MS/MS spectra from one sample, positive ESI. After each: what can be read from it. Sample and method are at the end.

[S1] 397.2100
53.0405,42 81.0703,55(C6H9+) 89.8914,55 107.0492,300(C7H7O+) 126.0917,62(C7H12NO+) 155.9439,47 166.0865,1000(C9H12NO2+) 182.1878,57 231.1502,81 258.1113,62 272.1282,365(C16H18NO3+ loss of C7H11NO) 279.9530,51 291.1698,344(C16H23N2O3+ loss of C7H6O)
Interpretation: Tentative composition C23H29N2O4+. Confidence 0.61. Retention time: 3.8 min.

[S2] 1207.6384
146.0572,163(C7H9NNaO+) 148.0733,218(C7H11NNaO+) 190.0840,259 202.0838,1000 279.1469,52(C16H20N2NaO+) 281.1636,90 307.1404,93 313.1520,326 315.1677,169 321.1571,144 325.1527,219 343.1658,204 344.1722,232 365.1476,437 366.1534,394 367.1589,51 490.2312,172 491.2383,134 492.2500,93 614.3003,80 615.3156,645 616.3174,110
Interpretation: Tentatively Urobilinogen, CCC1=C(C)C(Cc2[nH]c(Cc3[nH]c(CC4NC(=O)C(C)=C4CC)c(C)c3CCC(=O)O)c(CCC(=O)O)c2C)NC1=O (C33H44N4O6, [2M+Na]+). Likely class: Tetrapyrroles and derivatives. Another ion of the same compound would help confirm this. Confidence 0.58. Retention time: 3.8 min.

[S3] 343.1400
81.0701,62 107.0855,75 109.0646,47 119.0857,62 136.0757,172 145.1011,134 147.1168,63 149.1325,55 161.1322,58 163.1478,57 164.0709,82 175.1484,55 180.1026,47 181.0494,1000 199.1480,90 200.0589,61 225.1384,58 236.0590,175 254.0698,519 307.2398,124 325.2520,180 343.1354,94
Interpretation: Fragments with one fitting formula: 163.1478 C12H19+, 161.1322 C12H17+, 149.1325 C11H17+, 147.1168 C11H15+, 145.1011 C11H13+, 136.0757 C8H10NO+, 119.0857 C9H11+, 107.0855 C8H11+, 81.0701 C6H9+. Commonly read as 136.0757 (tyrosine immonium), though other structures fit. Retention time: 3.9 min.

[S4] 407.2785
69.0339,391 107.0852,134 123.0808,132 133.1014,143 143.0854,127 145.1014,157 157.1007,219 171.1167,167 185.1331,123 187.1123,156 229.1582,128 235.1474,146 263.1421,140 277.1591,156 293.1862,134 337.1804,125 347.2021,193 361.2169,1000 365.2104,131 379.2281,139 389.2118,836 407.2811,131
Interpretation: Tentative composition C24H39O5+. Retention time: 4.0 min.

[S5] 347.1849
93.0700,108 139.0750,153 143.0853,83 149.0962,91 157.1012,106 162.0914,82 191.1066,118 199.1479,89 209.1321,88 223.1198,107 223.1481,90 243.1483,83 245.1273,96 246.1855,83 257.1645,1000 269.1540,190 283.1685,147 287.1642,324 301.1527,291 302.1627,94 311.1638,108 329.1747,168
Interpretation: Losses from the precursor: H2O to 329.1747, 2 H2O to 311.1638, C2H4O2 to 287.1642, CH2O2 + H2O to 283.1685. Fragments with one fitting formula: 157.1012 C12H13+, 149.0962 C10H13O+, 143.0853 C11H11+, 93.0700 C7H9+. Retention time: 4.1 min.

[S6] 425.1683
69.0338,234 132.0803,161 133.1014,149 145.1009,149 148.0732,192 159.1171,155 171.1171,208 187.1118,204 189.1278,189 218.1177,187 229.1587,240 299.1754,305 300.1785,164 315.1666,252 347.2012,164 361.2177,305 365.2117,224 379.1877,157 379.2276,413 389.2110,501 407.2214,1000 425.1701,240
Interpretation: Fragments with one fitting formula: 171.1171 C13H15+, 159.1171 C12H15+, 145.1009 C11H13+, 133.1014 C10H13+, 132.0803 C9H10N+, 69.0338 C4H5O+. Retention time: 3.9 min.

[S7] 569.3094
146.0576,145(C7H9NNaO+) 178.9383,14 202.0840,105(C10H13NNaO2+) 230.8938,15 248.9535,14 255.1862,28 267.1462,18 277.1677,123(C17H22N2Na+) 313.1521,65(C16H22N2NaO3+) 321.1187,35 321.1569,1000(C18H22N2NaO2+) 322.1642,517 323.1722,260 325.1522,26 361.1925,19 402.2508,28 421.2699,16 445.2296,120 446.2407,646(C25H33N3NaO3+ loss of C7H9NO) 447.2440,99 525.3238,19 569.3094,383(precursor)
Interpretation: Likely formula C32H42N4O4 ([M+Na]+, ion C32H42N4NaO4+). Another ion of the same compound would help confirm this. Confidence 0.75. Retention time: 4.2 min.

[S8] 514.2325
70.0654,32 107.0491,913(C7H7O+) 114.0549,107(C5H8NO2+) 116.0707,39 130.0651,1000(C9H8N+) 144.0805,47(C10H10N+) 147.0441,162(C9H7O2+) 159.0915,46(C10H11N2+) 170.0603,46(C11H8NO+) 222.0912,88(C15H12NO+) 236.1070,759(C16H14NO+) 248.1081,168 250.1214,29 262.1069,114(C14H16NO4+) 265.1324,26 285.1230,584(C16H17N2O3+) 328.1334,122(C22H18NO2+ loss of C8H14N2O3) 354.1508,27 388.1729,25 391.1660,268(C23H23N2O4+ loss of C7H9NO) 392.1671,34 497.2097,79
Interpretation: Likely formula C30H31N3O5 ([M+H]+, ion C30H32N3O5+). Likely class: Carboxylic acids and derivatives. Confidence 0.71. Retention time: 3.9 min.

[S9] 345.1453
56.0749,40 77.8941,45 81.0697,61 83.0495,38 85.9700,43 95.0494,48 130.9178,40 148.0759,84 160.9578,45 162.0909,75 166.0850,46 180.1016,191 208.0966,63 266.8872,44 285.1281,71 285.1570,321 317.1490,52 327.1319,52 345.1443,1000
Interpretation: Fragments with one fitting formula: 95.0494 C6H7O+, 83.0495 C5H7O+, 81.0697 C6H9+. Retention time: 4.0 min.

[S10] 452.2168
73.0104,31 101.9967,28 104.1073,42(C5H14NO+) 110.0712,297(C5H8N3+) 111.0565,32 117.8784,25 146.0600,1000(C9H8NO+) 149.8997,31 156.0772,203(C6H10N3O2+) 164.0715,234(C9H10NO2+) 180.1025,44(C10H14NO2+) 182.0812,202(C9H12NO3+) 326.1601,50 397.0498,30
Interpretation: Tentative composition C25H30N3O5+. Confidence 0.57. Retention time: 3.8 min.

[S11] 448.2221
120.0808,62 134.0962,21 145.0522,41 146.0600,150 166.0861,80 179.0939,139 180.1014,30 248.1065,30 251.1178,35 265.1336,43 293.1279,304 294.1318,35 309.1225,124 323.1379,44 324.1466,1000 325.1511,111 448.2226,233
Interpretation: Candidate ion formulas, none certain: C26H30N3O4+ (90% of fragment height). If right, neutral C26H29N3O4, [M+H]+. If C26H30N3O4+: fragments: 323.1379 C19H19N2O3+, 309.1225 C18H17N2O3+, 293.1279 C18H17N2O2+, 265.1336 C17H17N2O+, 166.0861 C9H12NO2+, 146.0600 C9H8NO+, 120.0808 C8H10N+. Retention time: 3.9 min.

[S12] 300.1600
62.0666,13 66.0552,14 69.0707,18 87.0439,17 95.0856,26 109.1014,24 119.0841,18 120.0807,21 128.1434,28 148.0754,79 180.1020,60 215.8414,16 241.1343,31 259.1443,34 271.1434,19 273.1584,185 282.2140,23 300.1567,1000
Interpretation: Fragments with one fitting formula: 128.1434 C8H18N+, 120.0807 C8H10N+, 109.1014 C8H13+, 95.0856 C7H11+, 87.0439 C4H7O2+. Retention time: 4.1 min.

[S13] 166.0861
56.9652,26 79.0543,31(C6H7+ loss of C3H5NO2) 84.9597,375 95.0855,63(C7H11+ loss of C2HNO2) 102.9699,35 106.0650,349(C7H8N+ loss of C2H4O2) 107.0729,54(C7H9N+•) 107.0854,65(C8H11+ loss of CHNO2) 109.0645,32(C7H9O+ loss of C2H3NO) 119.0852,60 120.0807,71(C8H10N+ loss of CH2O2) 121.1011,34 122.0964,28(C8H12N+ loss of CO2) 123.0807,30(C8H11O+ loss of HNCO) 123.0994,54 124.0868,29 137.0789,33 138.0912,86(C8H12NO+ loss of CO) 142.9667,86 147.1167,26 148.0750,27(C9H10NO+ loss of H2O) 166.0861,1000(precursor)
Interpretation: Likely formula C9H11NO2 ([M+H]+, ion C9H12NO2+). Confidence 0.70. Retention time: 4.1 min.
Ranked candidates for C9H11NO2 [M+H]+: 3-(4-Aminophenyl)propionic acid, Nc1ccc(CCC(=O)O)cc1 (0.13); something else (0.87)

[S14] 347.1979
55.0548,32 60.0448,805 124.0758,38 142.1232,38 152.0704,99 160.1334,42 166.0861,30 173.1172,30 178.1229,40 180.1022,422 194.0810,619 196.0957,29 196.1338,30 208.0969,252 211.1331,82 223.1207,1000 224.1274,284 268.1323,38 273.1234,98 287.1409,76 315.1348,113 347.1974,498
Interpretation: Fragments with one fitting formula: 152.0704 C8H10NO2+, 60.0448 C2H6NO+. Retention time: 3.7 min.

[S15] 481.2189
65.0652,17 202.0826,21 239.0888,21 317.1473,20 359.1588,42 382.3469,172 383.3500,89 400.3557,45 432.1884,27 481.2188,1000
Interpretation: Tentative composition C26H34NaO7+. Another ion of the same compound would help confirm this. Retention time: 4.1 min.

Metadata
Organism or sample type: Homo sapiens
MS platform: Q Exactive
Treatment: sleep restriction/sleep loss
Time: visit 1
Material: stool
Method: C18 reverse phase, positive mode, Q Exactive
Extract: ethanol-water (9:1)
Data set: ONR Primary - Stool
